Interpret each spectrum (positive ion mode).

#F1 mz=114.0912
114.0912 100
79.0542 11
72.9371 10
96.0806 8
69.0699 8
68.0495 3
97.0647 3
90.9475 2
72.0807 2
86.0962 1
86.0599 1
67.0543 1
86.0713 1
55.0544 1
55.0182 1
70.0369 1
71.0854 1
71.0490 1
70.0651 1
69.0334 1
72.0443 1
Tentatively Caprolactam, OC1=NCCCCC1 (C6H11NO, [M+H]+). Estimated probability 0.53. RT = 80 s.
Candidates, with the chance of each: Caprolactam, OC1=NCCCCC1 as [M+H]+ (0.53); Aminocaproic acid, NCCCCCC(=O)O as [M+H-H2O]+ (0.04); something else (0.43)

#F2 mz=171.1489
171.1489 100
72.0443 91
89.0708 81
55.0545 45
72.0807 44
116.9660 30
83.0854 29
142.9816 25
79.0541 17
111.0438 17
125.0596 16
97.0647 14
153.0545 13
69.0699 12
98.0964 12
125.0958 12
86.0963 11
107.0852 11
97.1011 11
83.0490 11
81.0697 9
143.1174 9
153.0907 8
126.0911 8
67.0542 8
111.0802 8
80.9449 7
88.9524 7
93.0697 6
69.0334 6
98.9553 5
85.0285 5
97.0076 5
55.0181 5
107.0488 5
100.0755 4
Likely formula C9H18N2O ([M+H]+, ion C9H19N2O+). Estimated probability 0.88. RT = 77 s.
Candidates for C9H18N2O [M+H]+, with the chance of each: 3-Cyclohexyl-1,1-dimethylurea, CN(C)C(=O)NC1CCCCC1 (0.26); [(E)-hex-2-enyl] N,N-dimethylcarbamimidate, CCCC=CCOC(=N)N(C)C (0.06); something else (0.68)

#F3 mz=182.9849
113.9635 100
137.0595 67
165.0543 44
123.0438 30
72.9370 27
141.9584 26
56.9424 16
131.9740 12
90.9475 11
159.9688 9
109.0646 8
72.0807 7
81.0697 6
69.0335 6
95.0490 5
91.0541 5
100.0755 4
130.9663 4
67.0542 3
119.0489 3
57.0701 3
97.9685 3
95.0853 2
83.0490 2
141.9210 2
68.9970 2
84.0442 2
Reads as inorganic or metal-containing ion. Estimated probability 0.80. RT = 73 s

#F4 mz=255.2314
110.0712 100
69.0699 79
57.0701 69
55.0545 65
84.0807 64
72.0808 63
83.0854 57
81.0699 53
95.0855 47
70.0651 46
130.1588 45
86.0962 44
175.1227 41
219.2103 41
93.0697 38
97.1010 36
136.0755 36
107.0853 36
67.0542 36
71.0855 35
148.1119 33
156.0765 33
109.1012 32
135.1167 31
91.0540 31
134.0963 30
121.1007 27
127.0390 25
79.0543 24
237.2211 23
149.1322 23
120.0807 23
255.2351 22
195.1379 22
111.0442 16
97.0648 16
Precursor loses H2O to 237.2211, 2 H2O to 219.2103. Low-mass fragments fit 69.0699 C5H9+, 57.0701 C4H9+, 55.0545 C4H7+. RT = 78 s

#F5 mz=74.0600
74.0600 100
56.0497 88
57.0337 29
Tentatively Aminoacetone, CC(=O)CN (C3H7NO, [M+H]+). Estimated probability 0.52. RT = 76 s.
Candidates for C3H7NO [M+H]+, with the chance of each: Aminoacetone, CC(=O)CN (0.52); something else (0.48)

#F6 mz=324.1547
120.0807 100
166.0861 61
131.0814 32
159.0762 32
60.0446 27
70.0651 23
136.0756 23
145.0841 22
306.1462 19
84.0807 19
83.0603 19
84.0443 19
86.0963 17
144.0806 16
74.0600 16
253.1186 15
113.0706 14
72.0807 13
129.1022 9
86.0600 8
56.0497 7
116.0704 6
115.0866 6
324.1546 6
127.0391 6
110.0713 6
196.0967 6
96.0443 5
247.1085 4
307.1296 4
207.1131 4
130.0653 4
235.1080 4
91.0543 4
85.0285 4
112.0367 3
[M+H]+ of C15H21N3O5; probably Ala-Ser-Phe, CC(N)C(=O)NC(CO)C(=O)NC(Cc1ccccc1)C(=O)O or a near isomer. Estimated probability 0.75. RT = 85 s.
Candidates for C15H21N3O5 [M+H]+, with the chance of each: Ala-Ser-Phe, CC(N)C(=O)NC(CO)C(=O)NC(Cc1ccccc1)C(=O)O (0.75); something else (0.25)

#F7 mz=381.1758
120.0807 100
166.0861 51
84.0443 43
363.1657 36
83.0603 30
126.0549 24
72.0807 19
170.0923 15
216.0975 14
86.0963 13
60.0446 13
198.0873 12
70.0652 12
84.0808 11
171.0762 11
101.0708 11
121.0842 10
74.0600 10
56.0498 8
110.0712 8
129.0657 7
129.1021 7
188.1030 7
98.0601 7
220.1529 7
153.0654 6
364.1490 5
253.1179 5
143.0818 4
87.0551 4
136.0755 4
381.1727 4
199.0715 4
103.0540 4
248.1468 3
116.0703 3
Fragments: 166.0861 C9H12NO2+, 120.0807 C8H10N+, 84.0443 C4H6NO+. [M+H]+ of C17H24N4O6; probably Gln-Ser-Phe, NC(=O)CCC(N)C(=O)NC(CO)C(=O)NC(Cc1ccccc1)C(=O)O or a near isomer. Estimated probability 0.77. RT = 90 s.
Candidates for C17H24N4O6 [M+H]+, with the chance of each: Gln-Ser-Phe, NC(=O)CCC(N)C(=O)NC(CO)C(=O)NC(Cc1ccccc1)C(=O)O (0.77); something else (0.23)

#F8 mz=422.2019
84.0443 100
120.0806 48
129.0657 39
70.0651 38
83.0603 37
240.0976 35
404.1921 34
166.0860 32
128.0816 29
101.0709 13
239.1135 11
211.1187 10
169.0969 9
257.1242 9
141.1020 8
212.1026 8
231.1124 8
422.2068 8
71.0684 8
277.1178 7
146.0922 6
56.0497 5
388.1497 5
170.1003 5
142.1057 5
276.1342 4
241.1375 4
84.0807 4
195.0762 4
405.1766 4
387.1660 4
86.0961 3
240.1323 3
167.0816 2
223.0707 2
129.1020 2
Assigned ions: 129.0657 C5H9N2O2+, 120.0806 C8H10N+, 84.0443 C4H6NO+, 70.0651 C4H8N+. [M+H]+ of C19H27N5O6; probably Gln-Gln-Phe, NC(=O)CCC(N)C(=O)NC(CCC(N)=O)C(=O)NC(Cc1ccccc1)C(=O)O or a near isomer. Estimated probability 0.72. RT = 82 s.
Candidates for C19H27N5O6 [M+H]+, with the chance of each: Gln-Gln-Phe, NC(=O)CCC(N)C(=O)NC(CCC(N)=O)C(=O)NC(Cc1ccccc1)C(=O)O (0.72); something else (0.28)

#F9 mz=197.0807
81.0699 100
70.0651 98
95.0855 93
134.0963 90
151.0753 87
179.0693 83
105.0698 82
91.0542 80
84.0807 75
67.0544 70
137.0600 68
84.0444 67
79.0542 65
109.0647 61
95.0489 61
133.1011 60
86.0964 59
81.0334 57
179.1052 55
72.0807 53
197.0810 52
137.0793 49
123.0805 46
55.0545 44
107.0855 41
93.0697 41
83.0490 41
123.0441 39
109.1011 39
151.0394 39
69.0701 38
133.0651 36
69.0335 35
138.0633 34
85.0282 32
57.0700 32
Precursor loses H2O to 179.0693, CH2O2 to 151.0753, C2H4O2 to 137.0600, C2H2O3 to 123.0805. Low-mass fragments fit 134.0963 C9H12N+, 95.0855 C7H11+, 81.0699 C6H9+. RT = 84 s

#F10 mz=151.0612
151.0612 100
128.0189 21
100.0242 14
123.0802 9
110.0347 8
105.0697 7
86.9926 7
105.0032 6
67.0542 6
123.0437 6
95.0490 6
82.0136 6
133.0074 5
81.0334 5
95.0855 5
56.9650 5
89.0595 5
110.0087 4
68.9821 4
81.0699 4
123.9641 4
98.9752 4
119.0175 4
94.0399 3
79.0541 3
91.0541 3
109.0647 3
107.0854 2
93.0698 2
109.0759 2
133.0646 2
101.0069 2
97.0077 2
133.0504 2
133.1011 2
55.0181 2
The ion is C6H7N4O+. RT = 76 s

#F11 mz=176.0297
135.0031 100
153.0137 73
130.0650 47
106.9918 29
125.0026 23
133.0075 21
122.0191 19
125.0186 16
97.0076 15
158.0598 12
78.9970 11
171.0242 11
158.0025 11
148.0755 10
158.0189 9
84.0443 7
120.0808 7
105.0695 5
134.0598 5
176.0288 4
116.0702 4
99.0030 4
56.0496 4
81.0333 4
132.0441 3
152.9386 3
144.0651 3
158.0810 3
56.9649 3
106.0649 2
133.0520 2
Unassigned. RT = 89 s

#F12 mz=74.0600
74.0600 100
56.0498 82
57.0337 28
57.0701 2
Assigned ions: 57.0337 C3H5O+, 56.0498 C3H6N+. The ion is C3H8NO+. May be an in-source fragment. Estimated probability 1.00. RT = 86 s

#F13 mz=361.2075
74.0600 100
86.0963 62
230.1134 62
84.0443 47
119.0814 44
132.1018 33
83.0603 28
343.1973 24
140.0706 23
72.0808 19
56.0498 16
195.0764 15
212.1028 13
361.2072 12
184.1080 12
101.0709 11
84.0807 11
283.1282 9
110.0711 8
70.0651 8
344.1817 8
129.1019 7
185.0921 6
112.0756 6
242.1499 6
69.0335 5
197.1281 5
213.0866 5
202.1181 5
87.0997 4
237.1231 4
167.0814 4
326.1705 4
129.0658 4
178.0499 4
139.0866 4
Tentatively Thr-Gln-Ile, CCC(C)C(NC(=O)C(CCC(N)=O)NC(=O)C(N)C(C)O)C(=O)O or a related isomer (C15H28N4O6, [M+H]+). Estimated probability 0.51. RT = 85 s.
Candidates for C15H28N4O6 [M+H]+, with the chance of each: Thr-Gln-Leu, CC(C)CC(NC(=O)C(CCC(N)=O)NC(=O)C(N)C(C)O)C(=O)O (0.17); Thr-Gln-Ile, CCC(C)C(NC(=O)C(CCC(N)=O)NC(=O)C(N)C(C)O)C(=O)O (0.09); something else (0.74)

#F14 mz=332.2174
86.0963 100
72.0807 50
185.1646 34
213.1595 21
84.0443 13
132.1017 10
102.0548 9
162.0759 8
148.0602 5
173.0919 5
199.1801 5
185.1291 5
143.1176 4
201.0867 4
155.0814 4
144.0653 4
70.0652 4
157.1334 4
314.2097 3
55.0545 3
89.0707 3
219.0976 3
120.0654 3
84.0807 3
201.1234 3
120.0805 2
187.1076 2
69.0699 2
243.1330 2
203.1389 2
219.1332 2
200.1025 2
Likely formula C15H29N3O5 ([M+H]+, ion C15H30N3O5+). Estimated probability 0.96. RT = 76 s.
Candidates for C15H29N3O5 [M+H]+, with the chance of each: Ile-Ile-Ser, CCC(C)C(N)C(=O)NC(C(=O)NC(CO)C(=O)O)C(C)CC (0.09); Ile-Leu-Ser, CCC(C)C(N)C(=O)NC(CC(C)C)C(=O)NC(CO)C(=O)O (0.08); Leu-Ile-Ser, CCC(C)C(NC(=O)C(N)CC(C)C)C(=O)NC(CO)C(=O)O (0.07); Leu-Leu-Ser, CC(C)CC(N)C(=O)NC(CC(C)C)C(=O)NC(CO)C(=O)O (0.05); something else (0.71)

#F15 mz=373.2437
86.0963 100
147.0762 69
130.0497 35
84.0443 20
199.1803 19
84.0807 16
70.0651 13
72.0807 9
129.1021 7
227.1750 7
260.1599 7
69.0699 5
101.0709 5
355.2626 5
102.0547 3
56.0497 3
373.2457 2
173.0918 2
Tentatively Ile-Ile-Gln, CCC(C)C(N)C(=O)NC(C(=O)NC(CCC(N)=O)C(=O)O)C(C)CC or a related isomer (C17H32N4O5, [M+H]+). Estimated probability 0.52. RT = 75 s.
Candidates for C17H32N4O5 [M+H]+, with the chance of each: Ile-Ile-Gln, CCC(C)C(N)C(=O)NC(C(=O)NC(CCC(N)=O)C(=O)O)C(C)CC (0.12); Ile-Leu-Gln, CCC(C)C(N)C(=O)NC(CC(C)C)C(=O)NC(CCC(N)=O)C(=O)O (0.04); Leu-Leu-Gln, CC(C)CC(N)C(=O)NC(CC(C)C)C(=O)NC(CCC(N)=O)C(=O)O (0.03); something else (0.81)

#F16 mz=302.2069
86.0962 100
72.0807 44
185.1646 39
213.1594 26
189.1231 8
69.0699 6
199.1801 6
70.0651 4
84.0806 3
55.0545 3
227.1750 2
Assigned ions: 86.0962 C5H12N+, 72.0807 C4H10N+. Tentatively Ile-Val-Ala, CCC(C)C(N)C(=O)NC(C(=O)NC(C)C(=O)O)C(C)C or a related isomer (C14H27N3O4, [M+H]+). Estimated probability 0.51. RT = 77 s.
Candidates for C14H27N3O4 [M+H]+, with the chance of each: Ile-Val-Ala, CCC(C)C(N)C(=O)NC(C(=O)NC(C)C(=O)O)C(C)C (0.24); Val-Ile-Ala, CCC(C)C(NC(=O)C(N)C(C)C)C(=O)NC(C)C(=O)O (0.04); Leu-Val-Ala, CC(C)CC(N)C(=O)NC(C(=O)NC(C)C(=O)O)C(C)C (0.03); something else (0.69)

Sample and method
Organism or sample type: Mus musculus
Acquired on: Q Exactive
Method: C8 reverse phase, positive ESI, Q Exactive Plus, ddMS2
Material: stomach tissue
Dataset: Mice GIMap Stomach Positive
